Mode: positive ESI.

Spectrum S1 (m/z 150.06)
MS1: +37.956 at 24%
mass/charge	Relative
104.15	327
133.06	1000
Best ion formula, uncertain: C5H12NO2S+. This spectrum alone may not be enough to confirm it. (p = 0.55). Retention 601 s. Collision energy 35.
Ranked candidates for C5H11NO2S [M+H]+: Methionine, CSCCC(N)C(=O)O, p=53%; other, p=47%

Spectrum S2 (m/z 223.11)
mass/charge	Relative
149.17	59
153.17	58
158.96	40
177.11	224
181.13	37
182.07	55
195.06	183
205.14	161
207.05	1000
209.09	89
Best ion formula, uncertain: C11H15N2O3+. This spectrum alone may not be enough to confirm it. The spectrum may be mixed. Retention 733 s. Collision energy 35.

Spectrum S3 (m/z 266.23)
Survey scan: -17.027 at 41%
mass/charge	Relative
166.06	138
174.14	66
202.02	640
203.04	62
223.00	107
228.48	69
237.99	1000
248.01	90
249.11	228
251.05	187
Best ion formula, uncertain: C13H32NO4+. This spectrum alone may not be enough to confirm it. Retention 844 s. Collision energy 35.

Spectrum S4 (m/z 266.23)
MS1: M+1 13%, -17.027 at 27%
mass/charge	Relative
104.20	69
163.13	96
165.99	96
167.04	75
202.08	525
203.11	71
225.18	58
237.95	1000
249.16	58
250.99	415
Best ion formula, uncertain: C13H32NO4+. This spectrum alone may not be enough to confirm it. Retention 1189 s. Collision energy 35.

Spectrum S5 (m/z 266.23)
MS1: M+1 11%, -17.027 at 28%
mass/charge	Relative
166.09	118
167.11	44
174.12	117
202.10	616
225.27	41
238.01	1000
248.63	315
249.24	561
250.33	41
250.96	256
Best ion formula, uncertain: C13H32NO4+. This spectrum alone may not be enough to confirm it. Retention 1322 s. Collision energy 35.

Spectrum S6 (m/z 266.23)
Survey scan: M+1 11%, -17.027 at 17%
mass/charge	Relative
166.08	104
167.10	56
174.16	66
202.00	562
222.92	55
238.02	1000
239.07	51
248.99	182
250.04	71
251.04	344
Best ion formula, uncertain: C13H32NO4+. This spectrum alone may not be enough to confirm it. Retention 1455 s. Collision energy 35.

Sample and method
Organism listed for the study: Brassica oleracea var. capitata
MS platform: LTQ-FT (Thermo Fisher Scientific)
Sample: treatment: 0t compost; organism: Brassica oleracea var. capitata; cultivar: YR Seisyun; tissue: leaf
Dataset: Effect of compost for cabbage metabolites
